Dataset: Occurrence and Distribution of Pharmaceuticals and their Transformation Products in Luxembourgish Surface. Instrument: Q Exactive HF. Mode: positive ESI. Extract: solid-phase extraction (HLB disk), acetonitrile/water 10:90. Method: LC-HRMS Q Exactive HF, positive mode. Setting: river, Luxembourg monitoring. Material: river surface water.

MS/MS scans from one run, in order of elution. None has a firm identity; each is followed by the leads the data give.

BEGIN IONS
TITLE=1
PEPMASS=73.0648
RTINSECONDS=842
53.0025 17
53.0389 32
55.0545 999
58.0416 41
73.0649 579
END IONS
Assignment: C4H9O+; most likely C4H8O as [M+H]+. No structure assigned. Class: Organooxygen compounds.
Peak formulas, by exact mass: 55.0545 C4H7+ (H2O lost); 73.0649 precursor
Structure candidates for C4H8O [M+H]+, most likely first: Butanone, CCC(C)=O: 47%; 2-methylpropanal, CC(C)C=O: 11%; not listed: 42%

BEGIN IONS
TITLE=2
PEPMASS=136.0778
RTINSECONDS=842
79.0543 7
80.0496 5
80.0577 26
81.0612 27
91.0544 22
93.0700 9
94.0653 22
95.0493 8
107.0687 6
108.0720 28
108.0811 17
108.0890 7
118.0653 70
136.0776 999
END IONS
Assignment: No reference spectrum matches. No formula scored well. Low-mass fragments fit 118.0653 C8H8N+, 108.0811 C7H10N+, 95.0493 C6H7O+, 94.0653 C6H8N+, 93.0700 C7H9+, 91.0544 C7H7+, 80.0496 C5H6N+, 79.0543 C6H7+. Possible markers: 91.0544 (benzyl or tropylium).

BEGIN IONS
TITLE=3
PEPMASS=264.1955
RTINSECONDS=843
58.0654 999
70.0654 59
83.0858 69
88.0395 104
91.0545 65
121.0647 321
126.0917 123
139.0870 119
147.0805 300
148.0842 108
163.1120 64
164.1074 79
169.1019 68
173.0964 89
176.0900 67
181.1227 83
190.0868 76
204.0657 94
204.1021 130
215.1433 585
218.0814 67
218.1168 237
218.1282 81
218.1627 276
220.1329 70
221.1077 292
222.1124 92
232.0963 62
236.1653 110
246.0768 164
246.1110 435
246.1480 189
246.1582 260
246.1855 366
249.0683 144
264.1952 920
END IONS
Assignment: C16H26NO2+; most likely C16H25NO2 as [M+H]+. No structure assigned.
Peak formulas, by exact mass: 58.0654 C3H8N+; 70.0654 C4H8N+; 83.0858 C6H11+; 88.0395 C3H6NO2+; 91.0545 C7H7+; 121.0647 C8H9O+; 126.0917 C7H12NO+; 147.0805 C10H11O+; 163.1120 C11H15O+; 164.1074 C10H14NO+; 169.1019 C13H13+ (C3H13NO2 lost); 181.1227 C11H17O2+ (C5H9N lost); 215.1433 C15H19O+ (CH7NO lost); 220.1329 C13H18NO2+ (C3H8 lost); 236.1653 C14H22NO2+ (C2H4 lost); 246.1855 C16H24NO+ (H2O lost); 264.1952 precursor

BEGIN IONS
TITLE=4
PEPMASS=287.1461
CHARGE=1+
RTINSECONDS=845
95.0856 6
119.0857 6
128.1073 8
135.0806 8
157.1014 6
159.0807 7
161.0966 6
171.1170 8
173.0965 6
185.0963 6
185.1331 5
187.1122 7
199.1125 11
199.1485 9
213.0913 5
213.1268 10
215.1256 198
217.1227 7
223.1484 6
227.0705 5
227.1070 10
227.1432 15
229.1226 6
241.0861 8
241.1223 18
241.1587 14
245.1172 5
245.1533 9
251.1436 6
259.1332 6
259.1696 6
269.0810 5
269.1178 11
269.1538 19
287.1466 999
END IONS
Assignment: Best ion formula, uncertain: C12H24NaO6+.
Peak formulas, by exact mass: 215.1256 C9H20NaO4+ (C3H4O2 lost); 287.1466 precursor

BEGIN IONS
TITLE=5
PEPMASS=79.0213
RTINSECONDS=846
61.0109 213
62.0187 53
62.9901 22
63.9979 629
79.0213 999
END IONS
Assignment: [M+H]+ of C2H6OS: Dimethyl sulfoxide, C[S+](C)[O-].
Peak formulas, by exact mass: 61.0109 C2H5S+ (H2O lost); 79.0213 precursor
Structure candidates for C2H6OS [M+H]+, most likely first: Dimethyl sulfoxide, C[S+](C)[O-]: 90%; not listed: 10%

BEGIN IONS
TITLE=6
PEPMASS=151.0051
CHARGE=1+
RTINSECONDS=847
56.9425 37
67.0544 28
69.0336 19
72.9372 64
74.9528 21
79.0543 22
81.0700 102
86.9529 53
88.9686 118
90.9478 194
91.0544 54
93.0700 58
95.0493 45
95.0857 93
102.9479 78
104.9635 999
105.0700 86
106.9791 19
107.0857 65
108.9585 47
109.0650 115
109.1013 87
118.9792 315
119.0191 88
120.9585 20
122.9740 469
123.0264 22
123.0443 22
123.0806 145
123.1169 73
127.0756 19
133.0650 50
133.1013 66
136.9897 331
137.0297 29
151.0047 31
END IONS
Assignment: Reads as inorganic or metal-containing ion.

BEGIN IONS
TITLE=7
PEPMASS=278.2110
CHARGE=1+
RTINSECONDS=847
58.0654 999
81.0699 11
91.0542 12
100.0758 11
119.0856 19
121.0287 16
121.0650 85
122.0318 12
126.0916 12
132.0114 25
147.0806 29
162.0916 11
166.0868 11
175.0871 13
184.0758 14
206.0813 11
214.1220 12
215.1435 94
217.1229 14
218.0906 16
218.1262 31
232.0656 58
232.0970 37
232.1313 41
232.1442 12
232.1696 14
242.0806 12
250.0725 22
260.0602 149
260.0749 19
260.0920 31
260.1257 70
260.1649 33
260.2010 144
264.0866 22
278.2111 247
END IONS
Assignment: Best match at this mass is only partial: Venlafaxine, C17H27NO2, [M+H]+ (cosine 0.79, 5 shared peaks). Ranked ion formulas (unconfirmed): C17H28NO2+ (score 0.91, explains 49%). If right, neutral C17H27NO2, [M+H]+. Assuming C17H28NO2+: fragments: 260.2010 C17H26NO+, 215.1435 C15H19O+, 121.0650 C8H9O+, 58.0654 C3H8N+. Losses from the precursor: H2O to 260.2010.

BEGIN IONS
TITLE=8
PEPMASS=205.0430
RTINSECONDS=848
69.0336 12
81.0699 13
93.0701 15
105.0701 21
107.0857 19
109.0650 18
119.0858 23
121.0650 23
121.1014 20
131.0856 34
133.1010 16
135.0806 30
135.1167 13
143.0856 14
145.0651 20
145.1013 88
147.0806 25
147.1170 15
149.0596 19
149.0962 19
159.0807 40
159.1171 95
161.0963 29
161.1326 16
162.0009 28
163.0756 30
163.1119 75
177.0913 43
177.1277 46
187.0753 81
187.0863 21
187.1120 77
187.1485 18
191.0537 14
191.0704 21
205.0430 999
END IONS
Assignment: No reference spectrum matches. No formula scored well. Low-mass fragments fit 105.0701 C8H9+, 93.0701 C7H9+.

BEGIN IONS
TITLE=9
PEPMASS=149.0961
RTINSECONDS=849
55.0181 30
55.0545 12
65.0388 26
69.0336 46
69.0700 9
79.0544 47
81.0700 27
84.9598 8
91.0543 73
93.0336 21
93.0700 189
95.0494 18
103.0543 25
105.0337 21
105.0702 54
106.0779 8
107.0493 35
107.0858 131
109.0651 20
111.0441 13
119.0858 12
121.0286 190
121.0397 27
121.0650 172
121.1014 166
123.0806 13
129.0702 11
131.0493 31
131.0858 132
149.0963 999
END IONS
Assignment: The ion is C10H13O+.
Peak formulas, by exact mass: 55.0181 C3H3O+ (C7H10 lost); 55.0545 C4H7+ (C6H6O lost); 65.0388 C5H5+ (C5H8O lost); 69.0336 C4H5O+ (C6H8 lost); 69.0700 C5H9+ (C5H4O lost); 79.0544 C6H7+ (C4H6O lost); 81.0700 C6H9+ (C4H4O lost); 91.0543 C7H7+ (C3H6O lost); 93.0336 C6H5O+ (C4H8 lost); 93.0700 C7H9+ (C3H4O lost); 95.0494 C6H7O+ (C4H6 lost); 103.0543 C8H7+ (C2H6O lost); 105.0337 C7H5O+ (C3H8 lost); 105.0702 C8H9+ (C2H4O lost); 107.0493 C7H7O+ (C3H6 lost); 107.0858 C8H11+ (C2H2O lost); 109.0651 C7H9O+ (C3H4 lost); 119.0858 C9H11+ (CH2O lost); 121.0650 C8H9O+ (C2H4 lost); 121.1014 C9H13+ (CO lost); 123.0806 C8H11O+ (C2H2 lost); 131.0858 C10H11+ (H2O lost); 149.0963 precursor

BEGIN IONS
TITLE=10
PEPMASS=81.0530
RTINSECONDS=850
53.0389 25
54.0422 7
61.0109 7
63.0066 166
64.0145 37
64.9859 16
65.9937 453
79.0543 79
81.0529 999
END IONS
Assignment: Best ion formula, uncertain: C5H6N+. The selected precursor is its M+1 isotope peak.

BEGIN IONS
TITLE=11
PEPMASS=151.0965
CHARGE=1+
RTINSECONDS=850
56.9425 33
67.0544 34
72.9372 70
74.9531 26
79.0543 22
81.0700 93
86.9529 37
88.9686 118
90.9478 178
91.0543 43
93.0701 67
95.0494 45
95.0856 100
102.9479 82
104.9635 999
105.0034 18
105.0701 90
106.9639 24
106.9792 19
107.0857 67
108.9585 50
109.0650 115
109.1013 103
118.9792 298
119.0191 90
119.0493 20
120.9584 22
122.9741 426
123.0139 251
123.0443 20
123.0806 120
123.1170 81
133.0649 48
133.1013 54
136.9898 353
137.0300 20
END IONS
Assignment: C6H15O4+; most likely C6H14O4 as [M+H]+. No structure assigned. Some main peaks are unassigned, so the spectrum may be mixed.

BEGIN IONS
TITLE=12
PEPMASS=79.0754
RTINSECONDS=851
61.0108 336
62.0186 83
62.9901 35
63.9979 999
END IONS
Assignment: Best ion formula, uncertain: C3H11O2+. This ion alone may not settle the call.

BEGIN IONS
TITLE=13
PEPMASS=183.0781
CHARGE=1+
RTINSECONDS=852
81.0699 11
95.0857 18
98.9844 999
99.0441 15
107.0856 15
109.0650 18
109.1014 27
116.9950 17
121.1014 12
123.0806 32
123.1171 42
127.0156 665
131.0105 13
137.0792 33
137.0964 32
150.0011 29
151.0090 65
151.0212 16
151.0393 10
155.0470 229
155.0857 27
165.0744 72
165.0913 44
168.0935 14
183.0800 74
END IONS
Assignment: [M+H]+ of C6H15O4P; a weak lead is Triethyl phosphate, CCOP(=O)(OCC)OCC or something close to it. This scan alone may not settle the call.
Peak formulas, by exact mass: 98.9844 H4O4P+ (C6H12 lost); 127.0156 C2H8O4P+ (C4H8 lost); 155.0470 C4H12O4P+ (C2H4 lost); 183.0800 precursor
Structure candidates for C6H15O4P [M+H]+, most likely first: Triethyl phosphate, CCOP(=O)(OCC)OCC: 45%; not listed: 55%

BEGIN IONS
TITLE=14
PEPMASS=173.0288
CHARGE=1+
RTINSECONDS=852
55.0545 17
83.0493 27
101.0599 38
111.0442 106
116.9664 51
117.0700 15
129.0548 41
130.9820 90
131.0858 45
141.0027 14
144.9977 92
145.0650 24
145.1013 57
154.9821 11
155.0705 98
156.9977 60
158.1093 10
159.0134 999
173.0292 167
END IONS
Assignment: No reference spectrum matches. No formula scored well. Low-mass fragments fit 111.0442 C6H7O2+.

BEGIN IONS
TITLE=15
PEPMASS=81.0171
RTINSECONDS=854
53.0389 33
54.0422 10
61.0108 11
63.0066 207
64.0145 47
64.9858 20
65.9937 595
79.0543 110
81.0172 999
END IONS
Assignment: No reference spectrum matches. No formula scored well. Losses from the precursor: H2O to 63.0066.

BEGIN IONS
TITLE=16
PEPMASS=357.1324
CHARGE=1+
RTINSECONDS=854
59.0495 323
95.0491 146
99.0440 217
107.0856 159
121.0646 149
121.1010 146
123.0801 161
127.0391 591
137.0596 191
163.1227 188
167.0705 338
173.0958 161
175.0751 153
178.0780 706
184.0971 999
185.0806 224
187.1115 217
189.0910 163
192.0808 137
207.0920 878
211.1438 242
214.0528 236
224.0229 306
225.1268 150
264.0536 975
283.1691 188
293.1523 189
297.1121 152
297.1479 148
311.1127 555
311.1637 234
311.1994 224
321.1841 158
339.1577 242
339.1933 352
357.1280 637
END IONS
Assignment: Likely topiramate, CC1(C)OC2COC3(COS(N)(=O)=O)OC(C)(C)OC3C2O1 or a close isomer (C12H21NO8S, [M+NH4]+).
Peak formulas, by exact mass: 59.0495 C3H7O+; 95.0491 C6H7O+; 99.0440 C5H7O2+; 107.0856 C8H11+; 121.0646 C8H9O+; 121.1010 C9H13+; 123.0801 C8H11O+; 127.0391 C6H7O3+; 137.0596 C8H9O2+; 163.1227 C10H15N2+; 167.0705 C9H11O3+; 173.0958 C12H13O+; 175.0751 C11H11O2+; 184.0971 C9H14NO3+; 185.0806 C9H13O4+; 189.0910 C12H13O2+; 211.1438 C11H19N2O2+; 214.0528 C9H12NO3S+; 224.0229 C6H10NO6S+; 225.1268 C8H21N2O3S+; 264.0536 C9H14NO6S+ (C3H11NO2 lost); 297.1121 C10H21N2O6S+ (C2H4O2 lost)
Structure candidates for C12H21NO8S [M+NH4]+, most likely first: topiramate, CC1(C)OC2COC3(COS(N)(=O)=O)OC(C)(C)OC3C2O1: 25%; not listed: 75%
